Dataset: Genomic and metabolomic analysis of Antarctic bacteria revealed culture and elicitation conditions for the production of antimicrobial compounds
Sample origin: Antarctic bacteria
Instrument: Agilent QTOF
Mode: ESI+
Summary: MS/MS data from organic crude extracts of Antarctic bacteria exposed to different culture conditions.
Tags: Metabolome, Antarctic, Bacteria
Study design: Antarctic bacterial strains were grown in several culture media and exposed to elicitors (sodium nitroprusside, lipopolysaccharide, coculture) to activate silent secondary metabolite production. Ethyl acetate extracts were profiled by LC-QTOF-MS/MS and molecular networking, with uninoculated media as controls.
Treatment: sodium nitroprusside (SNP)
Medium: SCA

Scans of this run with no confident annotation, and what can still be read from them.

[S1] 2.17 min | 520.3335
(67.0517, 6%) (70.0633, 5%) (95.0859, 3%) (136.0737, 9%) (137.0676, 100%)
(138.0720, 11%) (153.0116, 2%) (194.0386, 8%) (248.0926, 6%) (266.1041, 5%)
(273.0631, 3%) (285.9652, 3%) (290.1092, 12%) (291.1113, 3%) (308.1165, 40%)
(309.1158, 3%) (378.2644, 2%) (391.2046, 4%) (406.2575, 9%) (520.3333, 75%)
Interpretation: C26H47N3NaO6+; most likely C26H47N3O6 as [M+Na]+. No structure assigned. This ion alone may not settle the call.
Assigned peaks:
520.3333 C26H47N3NaO6+ precursor
290.1092 C12H17N3NaO4+
248.0926 C13H14NO4+
137.0676 C5H10N2NaO+
70.0633 C4H8N+

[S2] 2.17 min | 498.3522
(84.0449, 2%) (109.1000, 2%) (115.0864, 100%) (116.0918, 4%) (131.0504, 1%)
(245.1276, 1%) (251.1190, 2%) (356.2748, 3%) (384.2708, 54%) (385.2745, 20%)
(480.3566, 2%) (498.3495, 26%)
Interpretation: C26H48N3O6+; most likely C26H47N3O6 as [M+H]+. No structure assigned.
Assigned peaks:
498.3495 C26H48N3O6+ precursor
384.2708 C21H38NO5+
115.0864 C5H11N2O+

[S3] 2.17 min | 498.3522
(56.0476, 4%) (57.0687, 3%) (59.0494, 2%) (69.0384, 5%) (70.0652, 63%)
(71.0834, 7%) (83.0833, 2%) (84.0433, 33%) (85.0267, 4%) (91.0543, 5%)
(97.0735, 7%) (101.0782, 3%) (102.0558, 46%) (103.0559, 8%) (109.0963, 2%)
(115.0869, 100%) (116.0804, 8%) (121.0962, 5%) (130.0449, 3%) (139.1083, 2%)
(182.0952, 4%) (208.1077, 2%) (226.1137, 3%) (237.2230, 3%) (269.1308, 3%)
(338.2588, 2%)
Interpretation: Ion formula probably C26H48N3O6+.
Assigned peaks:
121.0962 C4H13N2O2+
116.0804 C4H10N3O+
115.0869 C5H11N2O+
102.0558 C4H8NO2+
91.0543 C7H7+
84.0433 C4H6NO+
70.0652 C4H8N+

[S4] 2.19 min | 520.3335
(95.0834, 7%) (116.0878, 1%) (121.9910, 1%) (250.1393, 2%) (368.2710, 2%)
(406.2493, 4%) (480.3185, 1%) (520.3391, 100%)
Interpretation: C26H47N3NaO6+; most likely C26H47N3O6 as [M+Na]+. No structure assigned. This ion alone may not settle the call.

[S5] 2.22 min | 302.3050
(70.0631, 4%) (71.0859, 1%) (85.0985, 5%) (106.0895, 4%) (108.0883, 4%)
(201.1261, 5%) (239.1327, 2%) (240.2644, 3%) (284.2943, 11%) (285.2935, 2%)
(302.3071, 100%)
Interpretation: C18H40NO2+; most likely C18H39NO2 as [M+H]+. No structure assigned.

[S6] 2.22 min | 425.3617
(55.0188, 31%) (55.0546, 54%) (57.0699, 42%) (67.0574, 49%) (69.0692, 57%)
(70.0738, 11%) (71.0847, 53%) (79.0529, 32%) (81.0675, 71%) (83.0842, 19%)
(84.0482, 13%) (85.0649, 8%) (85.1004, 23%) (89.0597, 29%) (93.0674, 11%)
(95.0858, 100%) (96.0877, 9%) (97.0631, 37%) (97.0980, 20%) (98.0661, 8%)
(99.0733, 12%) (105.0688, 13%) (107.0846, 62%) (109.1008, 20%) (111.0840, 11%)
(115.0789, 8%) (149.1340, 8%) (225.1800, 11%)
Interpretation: Ion formula probably C26H49O4+.
Assigned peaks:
109.1008 C8H13+
107.0846 C8H11+
105.0688 C8H9+
97.0631 C6H9O+
95.0858 C7H11+
85.1004 C6H13+
85.0649 C5H9O+
83.0842 C6H11+
79.0529 C6H7+
71.0847 C5H11+
69.0692 C5H9+
57.0699 C4H9+
55.0546 C4H7+
55.0188 C3H3O+

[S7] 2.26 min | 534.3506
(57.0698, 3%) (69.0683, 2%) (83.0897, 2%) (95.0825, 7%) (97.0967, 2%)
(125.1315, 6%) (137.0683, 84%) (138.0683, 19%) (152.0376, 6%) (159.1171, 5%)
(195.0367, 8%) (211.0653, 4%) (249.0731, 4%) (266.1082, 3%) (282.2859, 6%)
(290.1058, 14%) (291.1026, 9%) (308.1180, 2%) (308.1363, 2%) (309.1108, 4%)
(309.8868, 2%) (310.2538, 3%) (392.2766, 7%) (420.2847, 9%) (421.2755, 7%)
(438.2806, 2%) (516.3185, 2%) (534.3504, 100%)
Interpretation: C27H49N3NaO6+; most likely C27H49N3O6 as [M+Na]+. No structure assigned. Likely class: Carboxylic acids and derivatives. This ion alone may not settle the call.
Assigned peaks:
534.3504 C27H49N3NaO6+ precursor
195.0367 C6H8N2NaO4+
159.1171 C12H15+
137.0683 C5H10N2NaO+
125.1315 C9H17+

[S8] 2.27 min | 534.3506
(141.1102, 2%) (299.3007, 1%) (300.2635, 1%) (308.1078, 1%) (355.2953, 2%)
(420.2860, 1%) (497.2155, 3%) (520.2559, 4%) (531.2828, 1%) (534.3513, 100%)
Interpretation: The ion is C27H49N3NaO6+. This ion alone may not settle the call.

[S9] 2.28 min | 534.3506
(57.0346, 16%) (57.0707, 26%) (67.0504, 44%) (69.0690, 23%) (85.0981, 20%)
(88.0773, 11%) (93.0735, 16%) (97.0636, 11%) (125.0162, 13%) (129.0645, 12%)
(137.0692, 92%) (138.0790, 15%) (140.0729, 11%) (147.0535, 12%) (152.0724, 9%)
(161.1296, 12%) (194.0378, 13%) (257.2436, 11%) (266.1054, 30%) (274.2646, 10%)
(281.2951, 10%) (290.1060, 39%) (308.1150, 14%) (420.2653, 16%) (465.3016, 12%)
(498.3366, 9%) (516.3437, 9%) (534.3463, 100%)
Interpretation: C27H49N3NaO6+; most likely C27H49N3O6 as [M+Na]+. No structure assigned. Likely class: Carboxylic acids and derivatives. This ion alone may not settle the call.
Assigned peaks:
534.3463 C27H49N3NaO6+ precursor
516.3437 C27H47N3NaO5+
281.2951 C18H37N2+
69.0690 C5H9+
57.0707 C4H9+
57.0346 C3H5O+

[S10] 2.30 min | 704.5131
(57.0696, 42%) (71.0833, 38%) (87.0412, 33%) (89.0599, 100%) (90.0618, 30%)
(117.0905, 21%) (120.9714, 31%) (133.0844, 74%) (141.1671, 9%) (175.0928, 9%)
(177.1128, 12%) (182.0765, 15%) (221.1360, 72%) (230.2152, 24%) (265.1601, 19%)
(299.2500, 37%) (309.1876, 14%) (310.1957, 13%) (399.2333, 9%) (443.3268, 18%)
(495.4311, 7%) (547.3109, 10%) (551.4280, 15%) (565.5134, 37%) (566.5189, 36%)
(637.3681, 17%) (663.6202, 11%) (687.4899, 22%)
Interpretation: C34H74NO13+; most likely C34H70O13 as [M+NH4]+. No structure assigned. Likely class: Organooxygen compounds.
Assigned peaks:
687.4899 C34H71O13+
309.1876 C14H29O7+
265.1601 C19H21O+
221.1360 C10H21O5+
177.1128 C8H17O4+
133.0844 C6H13O3+
117.0905 C6H13O2+
89.0599 C4H9O2+
57.0696 C4H9+
Possible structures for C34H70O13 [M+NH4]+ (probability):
0.43 CCCCCCCCCCOCCOCCOCCOCCOCCOCCOCCOCCOCCOCCOCCOCCO
0.57 something else

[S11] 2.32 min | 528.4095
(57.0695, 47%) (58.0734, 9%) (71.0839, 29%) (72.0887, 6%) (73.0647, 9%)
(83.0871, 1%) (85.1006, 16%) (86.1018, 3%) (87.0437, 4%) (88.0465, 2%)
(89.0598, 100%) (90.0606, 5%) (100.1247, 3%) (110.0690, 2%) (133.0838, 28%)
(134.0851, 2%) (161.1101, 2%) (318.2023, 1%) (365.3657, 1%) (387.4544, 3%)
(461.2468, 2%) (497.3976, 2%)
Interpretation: Tentatively CCCCCCCCCCOCCOCCOCCOCCOCCOCCOCCOCCO or a related isomer (C26H54O9, [M+NH4]+). Likely class: Organooxygen compounds.
Assigned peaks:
133.0838 C6H13O3+
89.0598 C4H9O2+
85.1006 C6H13+
73.0647 C4H9O+
71.0839 C5H11+
57.0695 C4H9+
Possible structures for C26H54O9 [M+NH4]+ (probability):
0.69 CCCCCCCCCCOCCOCCOCCOCCOCCOCCOCCOCCO
0.31 something else

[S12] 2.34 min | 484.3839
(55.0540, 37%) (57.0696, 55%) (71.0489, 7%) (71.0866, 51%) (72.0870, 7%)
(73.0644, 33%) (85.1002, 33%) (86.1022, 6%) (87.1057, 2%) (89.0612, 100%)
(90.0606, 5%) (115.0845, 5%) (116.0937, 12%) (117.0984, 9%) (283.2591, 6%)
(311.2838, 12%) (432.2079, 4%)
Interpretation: C24H54NO8+; most likely C24H50O8 as [M+NH4]+. No structure assigned. Likely class: Organooxygen compounds. A better scan would help confirm this.
Assigned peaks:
85.1002 C6H13+
73.0644 C4H9O+
71.0866 C5H11+
71.0489 C4H7O+
57.0696 C4H9+
55.0540 C4H7+
Possible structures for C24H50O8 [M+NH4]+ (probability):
0.39 CCCCCCCCCCOCCOCCOCCOCCOCCOCCOCCO
0.61 something else

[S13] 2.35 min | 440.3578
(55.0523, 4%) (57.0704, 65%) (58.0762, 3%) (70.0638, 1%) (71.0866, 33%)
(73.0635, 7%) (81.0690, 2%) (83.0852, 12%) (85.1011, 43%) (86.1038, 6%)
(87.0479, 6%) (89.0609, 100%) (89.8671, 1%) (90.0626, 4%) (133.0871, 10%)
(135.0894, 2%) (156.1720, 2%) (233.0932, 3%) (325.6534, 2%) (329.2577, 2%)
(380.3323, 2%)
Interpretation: Tentatively CCCCCCCCCCOCCOCCOCCOCCOCCOCCO or a related isomer (C22H46O7, [M+NH4]+). Likely class: Organooxygen compounds.
Assigned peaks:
133.0871 C6H13O3+
89.0609 C4H9O2+
85.1011 C6H13+
83.0852 C6H11+
73.0635 C4H9O+
71.0866 C5H11+
57.0704 C4H9+
Possible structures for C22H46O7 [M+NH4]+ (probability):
0.53 CCCCCCCCCCOCCOCCOCCOCCOCCOCCO
0.05 CC(C)CCCCCCCOCCOCCOCCOCCOCCOCCO
0.42 something else

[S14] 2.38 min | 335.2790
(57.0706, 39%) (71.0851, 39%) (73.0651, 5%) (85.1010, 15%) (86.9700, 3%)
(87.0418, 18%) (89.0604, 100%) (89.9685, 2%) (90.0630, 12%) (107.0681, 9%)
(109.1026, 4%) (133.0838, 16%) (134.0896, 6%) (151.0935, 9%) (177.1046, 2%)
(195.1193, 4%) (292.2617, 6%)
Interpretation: C18H39O5+; most likely C18H38O5 as [M+H]+. No structure assigned. Likely class: Organooxygen compounds. A better scan would help confirm this.
Assigned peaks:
85.1010 C6H13+
73.0651 C4H9O+
71.0851 C5H11+
57.0706 C4H9+
Possible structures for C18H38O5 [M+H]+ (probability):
0.37 2-[2-[2-(2-decoxyethoxy)ethoxy]ethoxy]ethanol, CCCCCCCCCCOCCOCCOCCOCCO
0.04 2-[2-[2-[2-(2-methylnonoxy)ethoxy]ethoxy]ethoxy]ethanol, CCCCCCCC(C)COCCOCCOCCOCCO
0.04 2-[2-[2-[2-(8-methylnonoxy)ethoxy]ethoxy]ethoxy]ethanol, CC(C)CCCCCCCOCCOCCOCCOCCO
0.55 something else

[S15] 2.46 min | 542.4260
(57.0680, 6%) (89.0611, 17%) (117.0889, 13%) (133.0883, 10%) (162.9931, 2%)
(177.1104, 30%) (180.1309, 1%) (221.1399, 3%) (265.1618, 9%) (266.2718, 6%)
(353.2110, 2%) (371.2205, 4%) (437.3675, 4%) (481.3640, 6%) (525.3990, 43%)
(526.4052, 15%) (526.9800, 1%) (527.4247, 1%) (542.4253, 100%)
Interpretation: Ion formula probably C27H60NO9+. A better scan would help confirm this.
Assigned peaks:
542.4253 C27H60NO9+ precursor
525.3990 C27H57O9+
265.1618 C12H25O6+
177.1104 C8H17O4+

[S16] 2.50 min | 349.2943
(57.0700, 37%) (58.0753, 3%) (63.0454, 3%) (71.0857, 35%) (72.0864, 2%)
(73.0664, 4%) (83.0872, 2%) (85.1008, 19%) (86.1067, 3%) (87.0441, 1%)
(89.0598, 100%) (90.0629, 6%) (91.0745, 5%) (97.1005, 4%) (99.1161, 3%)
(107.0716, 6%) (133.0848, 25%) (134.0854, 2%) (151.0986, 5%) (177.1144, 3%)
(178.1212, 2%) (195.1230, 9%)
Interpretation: The ion is C19H41O5+. A better scan would help confirm this.
Assigned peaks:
195.1230 C8H19O5+
97.1005 C7H13+
91.0745 C4H11O2+
85.1008 C6H13+
71.0857 C5H11+
57.0700 C4H9+

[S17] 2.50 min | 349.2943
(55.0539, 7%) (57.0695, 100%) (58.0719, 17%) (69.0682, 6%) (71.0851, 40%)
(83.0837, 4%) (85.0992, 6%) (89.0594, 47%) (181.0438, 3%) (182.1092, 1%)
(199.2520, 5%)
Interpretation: Tentatively 2-[2-[2-(2-undecoxyethoxy)ethoxy]ethoxy]ethanol, CCCCCCCCCCCOCCOCCOCCOCCO or a related isomer (C19H40O5, [M+H]+). Likely class: Organooxygen compounds.
Assigned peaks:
83.0837 C6H11+
71.0851 C5H11+
69.0682 C5H9+
57.0695 C4H9+
55.0539 C4H7+
Possible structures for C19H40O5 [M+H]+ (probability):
0.55 2-[2-[2-(2-undecoxyethoxy)ethoxy]ethoxy]ethanol, CCCCCCCCCCCOCCOCCOCCOCCO
0.04 2-[2-[2-[2-(3-methyldecoxy)ethoxy]ethoxy]ethoxy]ethanol, CCCCCCCC(C)CCOCCOCCOCCOCCO
0.04 2-[2-[2-[2-(4-methyldecoxy)ethoxy]ethoxy]ethoxy]ethanol, CCCCCCC(C)CCCOCCOCCOCCOCCO
0.03 1-dodecoxy-3-[2-(2-hydroxyethoxy)ethoxy]propan-2-ol, CCCCCCCCCCCCOCC(O)COCCOCCO
0.34 something else

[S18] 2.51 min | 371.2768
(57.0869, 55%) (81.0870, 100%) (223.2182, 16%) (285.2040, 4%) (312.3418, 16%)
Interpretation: The ion is C19H40NaO5+. This ion alone may not settle the call. Much of the strong signal is not assigned to this ion.

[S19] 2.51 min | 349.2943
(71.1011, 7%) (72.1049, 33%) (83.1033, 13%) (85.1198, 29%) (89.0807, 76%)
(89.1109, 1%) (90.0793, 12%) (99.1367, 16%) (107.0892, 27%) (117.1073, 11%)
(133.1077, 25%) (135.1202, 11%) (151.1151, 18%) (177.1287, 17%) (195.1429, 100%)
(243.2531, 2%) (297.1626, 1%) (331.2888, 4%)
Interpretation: The ion is C19H41O5+. A better scan would help confirm this. Much of the strong signal is not assigned to this ion.
